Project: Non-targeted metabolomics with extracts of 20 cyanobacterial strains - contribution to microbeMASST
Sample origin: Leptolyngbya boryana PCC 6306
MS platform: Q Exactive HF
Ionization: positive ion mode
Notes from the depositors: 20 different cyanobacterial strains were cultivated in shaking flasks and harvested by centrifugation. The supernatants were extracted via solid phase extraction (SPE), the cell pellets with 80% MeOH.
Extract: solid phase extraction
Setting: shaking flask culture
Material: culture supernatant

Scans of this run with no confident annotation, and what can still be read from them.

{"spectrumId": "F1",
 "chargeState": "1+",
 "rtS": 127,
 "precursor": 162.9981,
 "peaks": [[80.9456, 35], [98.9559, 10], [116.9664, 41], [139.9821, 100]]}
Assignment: Reads as inorganic or metal-containing ion. Estimated probability 0.80.

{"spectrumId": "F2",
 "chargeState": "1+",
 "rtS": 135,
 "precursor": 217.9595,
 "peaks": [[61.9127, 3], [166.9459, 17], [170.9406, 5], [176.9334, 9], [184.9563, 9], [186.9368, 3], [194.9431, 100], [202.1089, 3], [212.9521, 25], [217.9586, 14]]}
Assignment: Reads as inorganic or metal-containing ion. Estimated probability 0.80.

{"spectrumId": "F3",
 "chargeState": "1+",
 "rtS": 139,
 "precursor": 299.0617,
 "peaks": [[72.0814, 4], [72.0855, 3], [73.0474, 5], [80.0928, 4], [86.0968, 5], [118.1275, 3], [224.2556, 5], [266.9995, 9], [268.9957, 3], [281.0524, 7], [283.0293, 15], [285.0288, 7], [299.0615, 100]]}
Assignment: Reads as metal adduct ion. Estimated probability 0.52.

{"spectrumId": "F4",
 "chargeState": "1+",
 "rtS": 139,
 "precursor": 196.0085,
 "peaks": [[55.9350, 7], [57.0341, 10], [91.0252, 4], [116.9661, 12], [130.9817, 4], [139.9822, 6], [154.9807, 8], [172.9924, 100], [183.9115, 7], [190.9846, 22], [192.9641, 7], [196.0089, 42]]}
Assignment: Reads as inorganic or metal-containing ion. Estimated probability 0.80.

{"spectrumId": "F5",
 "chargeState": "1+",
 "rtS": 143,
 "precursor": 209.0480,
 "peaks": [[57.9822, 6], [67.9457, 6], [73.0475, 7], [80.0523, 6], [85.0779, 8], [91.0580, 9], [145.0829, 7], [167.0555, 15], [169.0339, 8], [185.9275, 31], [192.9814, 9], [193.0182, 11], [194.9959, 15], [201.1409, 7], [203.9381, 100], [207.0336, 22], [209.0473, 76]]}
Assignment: Reads as inorganic or metal-containing ion. This scan alone may not settle the call. Estimated probability 0.78.

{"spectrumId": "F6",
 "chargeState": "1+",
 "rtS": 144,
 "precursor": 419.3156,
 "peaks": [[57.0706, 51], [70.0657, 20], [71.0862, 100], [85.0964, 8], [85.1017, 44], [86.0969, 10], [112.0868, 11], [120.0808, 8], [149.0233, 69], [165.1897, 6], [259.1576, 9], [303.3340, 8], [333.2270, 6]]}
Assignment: Fragments with one fitting formula: 149.0233 C8H5O3+, 120.0808 C8H10N+, 86.0969 C5H12N+, 85.1017 C6H13+, 71.0862 C5H11+, 70.0657 C4H8N+. Often a marker: 149.0233 (phthalate), 70.0657 (proline immonium); isomers are possible.

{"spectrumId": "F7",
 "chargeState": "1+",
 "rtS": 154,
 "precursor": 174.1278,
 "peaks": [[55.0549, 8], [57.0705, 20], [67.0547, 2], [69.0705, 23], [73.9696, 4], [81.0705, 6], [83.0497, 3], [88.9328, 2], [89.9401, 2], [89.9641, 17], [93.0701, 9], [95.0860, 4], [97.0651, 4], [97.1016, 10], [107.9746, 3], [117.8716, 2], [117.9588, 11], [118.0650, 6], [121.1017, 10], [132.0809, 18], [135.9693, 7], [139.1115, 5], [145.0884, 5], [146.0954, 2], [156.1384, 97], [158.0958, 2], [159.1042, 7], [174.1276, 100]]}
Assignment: The ion is C12H16N+.

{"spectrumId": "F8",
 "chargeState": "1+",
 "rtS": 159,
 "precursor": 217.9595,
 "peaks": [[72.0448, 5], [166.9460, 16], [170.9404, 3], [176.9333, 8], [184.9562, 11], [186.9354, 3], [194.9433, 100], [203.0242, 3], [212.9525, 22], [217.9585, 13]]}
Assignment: Reads as inorganic or metal-containing ion. Estimated probability 0.80.

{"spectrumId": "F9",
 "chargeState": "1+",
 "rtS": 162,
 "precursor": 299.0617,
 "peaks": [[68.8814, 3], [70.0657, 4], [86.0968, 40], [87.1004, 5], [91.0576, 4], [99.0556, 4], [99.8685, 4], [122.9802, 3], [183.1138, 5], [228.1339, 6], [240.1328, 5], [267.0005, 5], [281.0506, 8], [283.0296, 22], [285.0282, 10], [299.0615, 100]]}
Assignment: Reads as metal adduct ion. Estimated probability 0.50.

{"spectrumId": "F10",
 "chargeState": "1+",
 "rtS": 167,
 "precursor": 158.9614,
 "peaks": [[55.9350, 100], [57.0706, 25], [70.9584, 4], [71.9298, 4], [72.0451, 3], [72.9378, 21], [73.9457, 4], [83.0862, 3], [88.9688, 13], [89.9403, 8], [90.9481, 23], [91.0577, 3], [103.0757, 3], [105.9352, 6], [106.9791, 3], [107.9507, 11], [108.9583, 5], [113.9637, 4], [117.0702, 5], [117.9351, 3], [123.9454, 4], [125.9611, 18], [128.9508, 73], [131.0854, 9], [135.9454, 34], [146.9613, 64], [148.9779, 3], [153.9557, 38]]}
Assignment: Reads as inorganic or metal-containing ion. Estimated probability 0.80.

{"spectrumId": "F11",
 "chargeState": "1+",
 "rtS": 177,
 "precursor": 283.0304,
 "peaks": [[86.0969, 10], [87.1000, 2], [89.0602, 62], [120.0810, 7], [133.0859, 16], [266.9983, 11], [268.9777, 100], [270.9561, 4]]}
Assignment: Reads as inorganic or metal-containing ion. This scan alone may not settle the call. Estimated probability 0.78.

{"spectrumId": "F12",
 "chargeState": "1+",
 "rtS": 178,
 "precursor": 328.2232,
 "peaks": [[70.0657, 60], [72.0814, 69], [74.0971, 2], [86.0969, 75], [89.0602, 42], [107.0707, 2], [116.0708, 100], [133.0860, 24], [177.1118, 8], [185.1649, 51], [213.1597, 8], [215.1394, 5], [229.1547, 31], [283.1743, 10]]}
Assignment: Tentatively Leu-Val-Pro, CC(C)CC(N)C(=O)NC(C(=O)N1CCCC1C(=O)O)C(C)C or a related isomer (C16H29N3O4, [M+H]+). Class: Carboxylic acids and derivatives. Estimated probability 0.51.
Peak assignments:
- m/z 70.0657 C4H8N+
- m/z 72.0814 C4H10N+
- m/z 86.0969 C5H12N+
- m/z 116.0708 C5H10NO2+
- m/z 185.1649 C10H21N2O+
- m/z 213.1597 C11H21N2O2+
- m/z 215.1394 C10H19N2O3+
- m/z 229.1547 C11H21N2O3+ (C5H9NO lost)
Candidates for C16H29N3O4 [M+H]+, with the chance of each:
- Ile-Val-Pro, CCC(C)C(N)C(=O)NC(C(=O)N1CCCC1C(=O)O)C(C)C (0.14)
- Leu-Val-Pro, CC(C)CC(N)C(=O)NC(C(=O)N1CCCC1C(=O)O)C(C)C (0.06)
- Val-Ile-Pro, CCC(C)C(NC(=O)C(N)C(C)C)C(=O)N1CCCC1C(=O)O (0.06)
- other (0.74)

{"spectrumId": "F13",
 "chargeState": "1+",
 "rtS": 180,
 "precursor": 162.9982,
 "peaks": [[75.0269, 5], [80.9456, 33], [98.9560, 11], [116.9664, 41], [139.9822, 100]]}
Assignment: Reads as inorganic or metal-containing ion. Estimated probability 0.80.

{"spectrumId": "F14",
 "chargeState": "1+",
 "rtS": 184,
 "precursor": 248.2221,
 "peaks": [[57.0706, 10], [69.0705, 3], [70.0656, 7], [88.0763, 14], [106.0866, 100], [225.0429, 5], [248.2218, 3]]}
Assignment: Likely formula C13H29NO3 ([M+H]+, ion C13H30NO3+). Estimated probability 0.82.
Peak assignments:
- m/z 57.0706 C4H9+
- m/z 70.0656 C4H8N+
- m/z 88.0763 C4H10NO+
- m/z 106.0866 C4H12NO2+
- m/z 248.2218 C13H30NO3+ (precursor)

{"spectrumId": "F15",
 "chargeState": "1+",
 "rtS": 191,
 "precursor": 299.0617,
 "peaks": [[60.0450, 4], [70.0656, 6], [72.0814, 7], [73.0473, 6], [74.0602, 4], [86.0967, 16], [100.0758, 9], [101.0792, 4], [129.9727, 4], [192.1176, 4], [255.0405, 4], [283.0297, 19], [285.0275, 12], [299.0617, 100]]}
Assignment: Fragments with one fitting formula: 86.0967 C5H12N+, 74.0602 C3H8NO+, 72.0814 C4H10N+, 70.0656 C4H8N+, 60.0450 C2H6NO+. Often a marker: 86.0967 (leucine or isoleucine immonium), 70.0656 (proline immonium); isomers are possible.

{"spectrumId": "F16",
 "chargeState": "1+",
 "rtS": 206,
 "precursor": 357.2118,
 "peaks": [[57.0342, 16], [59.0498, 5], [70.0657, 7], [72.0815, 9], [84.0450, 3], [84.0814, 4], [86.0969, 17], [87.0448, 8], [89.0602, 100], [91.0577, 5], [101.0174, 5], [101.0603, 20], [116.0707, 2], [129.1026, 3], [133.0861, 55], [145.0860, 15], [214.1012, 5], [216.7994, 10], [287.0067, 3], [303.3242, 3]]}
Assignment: Fragments with one fitting formula: 145.0860 C7H13O3+, 133.0861 C6H13O3+, 101.0603 C5H9O2+, 89.0602 C4H9O2+, 87.0448 C4H7O2+, 86.0969 C5H12N+, 70.0657 C4H8N+. Often a marker: 133.0861 (polyethylene glycol unit), 89.0602 (polyethylene glycol unit), 86.0969 (leucine or isoleucine immonium); isomers are possible.

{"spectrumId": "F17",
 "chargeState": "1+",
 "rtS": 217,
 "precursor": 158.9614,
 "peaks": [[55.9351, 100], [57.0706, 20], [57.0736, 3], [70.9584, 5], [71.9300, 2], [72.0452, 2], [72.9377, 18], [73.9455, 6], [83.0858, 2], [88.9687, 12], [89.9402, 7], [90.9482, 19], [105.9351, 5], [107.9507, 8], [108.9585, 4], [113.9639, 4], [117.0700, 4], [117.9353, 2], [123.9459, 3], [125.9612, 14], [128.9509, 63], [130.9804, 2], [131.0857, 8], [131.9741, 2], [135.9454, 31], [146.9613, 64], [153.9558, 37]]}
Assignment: Reads as inorganic or metal-containing ion. Estimated probability 0.80.

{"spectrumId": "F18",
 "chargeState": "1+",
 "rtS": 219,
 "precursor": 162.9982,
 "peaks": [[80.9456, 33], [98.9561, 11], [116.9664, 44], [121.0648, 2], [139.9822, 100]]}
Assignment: Reads as inorganic or metal-containing ion. Estimated probability 0.80.

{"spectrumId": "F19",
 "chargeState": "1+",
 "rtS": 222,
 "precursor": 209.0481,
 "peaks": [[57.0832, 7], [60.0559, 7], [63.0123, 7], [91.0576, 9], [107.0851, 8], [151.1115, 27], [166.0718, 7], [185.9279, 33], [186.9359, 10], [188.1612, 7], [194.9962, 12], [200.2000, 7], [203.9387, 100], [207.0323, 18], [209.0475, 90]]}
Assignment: Reads as inorganic or metal-containing ion. Estimated probability 0.80.
